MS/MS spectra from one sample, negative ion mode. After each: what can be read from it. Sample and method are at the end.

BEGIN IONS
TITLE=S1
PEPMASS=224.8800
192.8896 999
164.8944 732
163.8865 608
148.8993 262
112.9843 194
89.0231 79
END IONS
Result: Likely inorganic or metal-containing ion. (p = 0.80). RT = 1606 s Energy setting: 21.5.

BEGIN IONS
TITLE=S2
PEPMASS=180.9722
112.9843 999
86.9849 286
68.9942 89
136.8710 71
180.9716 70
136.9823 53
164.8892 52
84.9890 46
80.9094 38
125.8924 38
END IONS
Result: Likely inorganic or metal-containing ion. (p = 0.80). RT = 1606 s Energy setting: 21.5.

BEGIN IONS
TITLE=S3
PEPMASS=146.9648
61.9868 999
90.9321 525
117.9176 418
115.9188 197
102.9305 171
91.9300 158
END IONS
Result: Likely inorganic or metal-containing ion. (p = 0.80) The spectrum may be mixed. RT = 1607 s Energy setting: 21.5.

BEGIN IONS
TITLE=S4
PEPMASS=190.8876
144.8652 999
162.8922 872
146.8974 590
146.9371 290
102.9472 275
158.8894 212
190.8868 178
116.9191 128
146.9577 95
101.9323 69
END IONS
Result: Likely inorganic or metal-containing ion. (p = 0.80) The spectrum may be mixed. RT = 1607 s Energy setting: 21.5.

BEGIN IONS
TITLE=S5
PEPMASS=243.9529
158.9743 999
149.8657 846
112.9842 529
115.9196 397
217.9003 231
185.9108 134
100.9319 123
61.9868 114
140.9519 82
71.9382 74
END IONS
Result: Likely inorganic or metal-containing ion. (p = 0.80). RT = 1608 s Energy setting: 21.5.

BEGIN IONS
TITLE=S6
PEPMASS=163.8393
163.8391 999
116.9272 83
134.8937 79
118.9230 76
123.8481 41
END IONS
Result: Likely inorganic or metal-containing ion. (p = 0.80). RT = 1608 s Energy setting: 21.5.

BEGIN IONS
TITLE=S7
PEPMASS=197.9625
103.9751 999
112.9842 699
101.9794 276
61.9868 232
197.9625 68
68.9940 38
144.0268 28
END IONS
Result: Likely inorganic or metal-containing ion. (p = 0.80). RT = 1608 s Energy setting: 21.5.

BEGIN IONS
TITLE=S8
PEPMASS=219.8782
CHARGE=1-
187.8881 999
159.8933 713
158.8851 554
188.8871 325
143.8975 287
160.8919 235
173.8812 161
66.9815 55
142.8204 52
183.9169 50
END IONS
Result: Likely inorganic or metal-containing ion. (p = 0.80). RT = 1609 s Energy setting: 21.5.

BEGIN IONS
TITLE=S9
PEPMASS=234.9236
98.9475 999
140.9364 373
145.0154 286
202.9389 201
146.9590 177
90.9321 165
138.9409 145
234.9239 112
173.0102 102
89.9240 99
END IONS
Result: Likely inorganic or metal-containing ion. (p = 0.80). RT = 1609 s Energy setting: 21.5.

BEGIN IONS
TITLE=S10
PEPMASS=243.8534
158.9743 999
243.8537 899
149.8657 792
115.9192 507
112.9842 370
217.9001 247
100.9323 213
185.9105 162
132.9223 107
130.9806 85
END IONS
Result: Likely inorganic or metal-containing ion. (p = 0.80) The spectrum may be mixed. RT = 1609 s Energy setting: 21.5.

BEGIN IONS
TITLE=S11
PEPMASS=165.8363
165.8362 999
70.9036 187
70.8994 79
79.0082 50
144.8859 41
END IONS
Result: Likely inorganic or metal-containing ion. (p = 0.65). RT = 1609 s Energy setting: 21.5.

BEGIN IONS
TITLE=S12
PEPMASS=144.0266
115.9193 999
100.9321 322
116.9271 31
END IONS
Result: Likely inorganic or metal-containing ion. (p = 0.80). RT = 1610 s Energy setting: 21.5.

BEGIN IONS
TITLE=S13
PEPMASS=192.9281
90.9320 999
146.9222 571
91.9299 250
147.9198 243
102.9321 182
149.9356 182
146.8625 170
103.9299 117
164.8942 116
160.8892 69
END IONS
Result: Likely inorganic or metal-containing ion. (p = 0.80). RT = 1610 s Energy setting: 21.5.

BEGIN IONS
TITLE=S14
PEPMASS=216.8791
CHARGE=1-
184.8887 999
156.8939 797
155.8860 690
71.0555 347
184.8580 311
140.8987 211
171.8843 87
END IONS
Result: Likely inorganic or metal-containing ion. (p = 0.80). RT = 1610 s Energy setting: 21.5.

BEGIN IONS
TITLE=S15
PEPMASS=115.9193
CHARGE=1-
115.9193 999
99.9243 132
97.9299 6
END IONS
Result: Likely inorganic or metal-containing ion. A better scan would help confirm this. (p = 0.78). RT = 1611 s Energy setting: 21.5.

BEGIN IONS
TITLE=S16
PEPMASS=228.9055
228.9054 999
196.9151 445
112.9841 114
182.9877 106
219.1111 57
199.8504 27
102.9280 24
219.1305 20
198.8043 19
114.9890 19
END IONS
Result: Likely inorganic or metal-containing ion. (p = 0.80). RT = 1611 s Energy setting: 21.5.

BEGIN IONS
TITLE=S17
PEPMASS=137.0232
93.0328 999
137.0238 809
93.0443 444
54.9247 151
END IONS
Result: Likely inorganic or metal-containing ion. A better scan would help confirm this. (p = 0.78) The spectrum may be mixed. RT = 1611 s Energy setting: 21.5.

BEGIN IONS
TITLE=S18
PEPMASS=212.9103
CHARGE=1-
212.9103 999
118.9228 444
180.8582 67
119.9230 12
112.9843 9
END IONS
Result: Likely inorganic or metal-containing ion. (p = 0.80). RT = 1612 s Energy setting: 21.5.

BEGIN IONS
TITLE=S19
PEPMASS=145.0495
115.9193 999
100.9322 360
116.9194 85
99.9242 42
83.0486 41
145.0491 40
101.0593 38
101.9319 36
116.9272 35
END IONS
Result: Likely inorganic or metal-containing ion. (p = 0.80) The spectrum may be mixed. RT = 1612 s Energy setting: 21.5.

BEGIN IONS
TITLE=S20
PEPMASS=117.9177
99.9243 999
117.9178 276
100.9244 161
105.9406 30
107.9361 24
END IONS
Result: Likely inorganic or metal-containing ion. (p = 0.65) The spectrum may be mixed. RT = 1612 s Energy setting: 21.5.

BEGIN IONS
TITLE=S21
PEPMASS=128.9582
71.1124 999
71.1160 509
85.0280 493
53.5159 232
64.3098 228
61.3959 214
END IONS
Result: Likely inorganic or metal-containing ion. A better scan would help confirm this. (p = 0.78) The spectrum may be mixed. RT = 1612 s Energy setting: 21.5.

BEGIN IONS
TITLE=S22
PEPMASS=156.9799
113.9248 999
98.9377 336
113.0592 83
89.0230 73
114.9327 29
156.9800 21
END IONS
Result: Likely inorganic or metal-containing ion. (p = 0.80). RT = 1614 s Energy setting: 21.5.

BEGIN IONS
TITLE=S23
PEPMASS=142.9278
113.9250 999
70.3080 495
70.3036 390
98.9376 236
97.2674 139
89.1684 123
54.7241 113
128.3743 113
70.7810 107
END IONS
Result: Likely inorganic or metal-containing ion. A better scan would help confirm this. (p = 0.78). RT = 1614 s Energy setting: 21.5.

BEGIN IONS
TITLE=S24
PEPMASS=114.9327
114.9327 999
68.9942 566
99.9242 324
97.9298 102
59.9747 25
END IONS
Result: Likely inorganic or metal-containing ion. A better scan would help confirm this. (p = 0.78) The spectrum may be mixed. RT = 1615 s Energy setting: 21.5.

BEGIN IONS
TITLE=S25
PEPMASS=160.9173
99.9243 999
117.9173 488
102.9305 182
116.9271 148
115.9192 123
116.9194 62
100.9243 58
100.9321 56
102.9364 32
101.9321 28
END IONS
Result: Likely inorganic or metal-containing ion. (p = 0.80) The spectrum may be mixed. RT = 1616 s Energy setting: 21.5.

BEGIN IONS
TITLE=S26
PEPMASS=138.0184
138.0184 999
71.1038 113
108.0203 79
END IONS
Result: Likely inorganic or metal-containing ion. A better scan would help confirm this. (p = 0.78). RT = 1616 s Energy setting: 21.5.

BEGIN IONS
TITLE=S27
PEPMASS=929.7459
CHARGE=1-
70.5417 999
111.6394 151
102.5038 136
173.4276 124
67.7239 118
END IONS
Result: Ion formula probably C57H101O9-. A better scan would help confirm this. Some main peaks are unassigned, so the spectrum may be mixed. RT = 1616 s Energy setting: 21.5.

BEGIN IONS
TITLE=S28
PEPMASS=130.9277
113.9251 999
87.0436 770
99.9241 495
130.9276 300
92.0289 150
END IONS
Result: Likely inorganic or metal-containing ion. (p = 0.80) The spectrum may be mixed. RT = 1616 s Energy setting: 21.5.

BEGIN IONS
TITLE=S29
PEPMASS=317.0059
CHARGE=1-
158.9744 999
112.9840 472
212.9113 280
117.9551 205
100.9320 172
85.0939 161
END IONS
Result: Likely inorganic or metal-containing ion. A better scan would help confirm this. (p = 0.78). RT = 1616 s Energy setting: 21.5.

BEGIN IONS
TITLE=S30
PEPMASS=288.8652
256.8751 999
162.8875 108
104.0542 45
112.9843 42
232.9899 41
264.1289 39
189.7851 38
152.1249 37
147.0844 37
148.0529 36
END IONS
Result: Likely inorganic or metal-containing ion. A better scan would help confirm this. (p = 0.78). RT = 1616 s Energy setting: 21.5.

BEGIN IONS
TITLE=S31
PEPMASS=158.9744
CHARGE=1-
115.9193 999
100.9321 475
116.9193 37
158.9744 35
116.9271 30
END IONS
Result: Likely inorganic or metal-containing ion. (p = 0.80). RT = 1617 s Energy setting: 21.5.

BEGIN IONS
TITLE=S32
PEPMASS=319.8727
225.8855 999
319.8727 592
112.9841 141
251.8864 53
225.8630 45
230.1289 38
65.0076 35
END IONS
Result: Likely inorganic or metal-containing ion. (p = 0.80). RT = 1617 s Energy setting: 21.5.

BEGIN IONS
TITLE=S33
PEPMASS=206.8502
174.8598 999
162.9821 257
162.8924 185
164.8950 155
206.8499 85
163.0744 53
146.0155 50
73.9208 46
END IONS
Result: Likely inorganic or metal-containing ion. (p = 0.80) The spectrum may be mixed. RT = 1617 s Energy setting: 21.5.

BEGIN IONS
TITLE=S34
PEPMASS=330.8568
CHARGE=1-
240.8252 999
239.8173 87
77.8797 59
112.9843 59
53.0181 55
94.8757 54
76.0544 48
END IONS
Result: Likely inorganic or metal-containing ion. A better scan would help confirm this. (p = 0.78). RT = 1618 s Energy setting: 21.5.

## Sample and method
Species: Solanum lycopersicum
MS platform: Thermo Q Exactive Plus Orbitrap
Strain: Moneymaker
Material: roots
Treatment: control (no waterlogging)
Extract: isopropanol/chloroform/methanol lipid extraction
Method: C30 reversed phase, negative mode
This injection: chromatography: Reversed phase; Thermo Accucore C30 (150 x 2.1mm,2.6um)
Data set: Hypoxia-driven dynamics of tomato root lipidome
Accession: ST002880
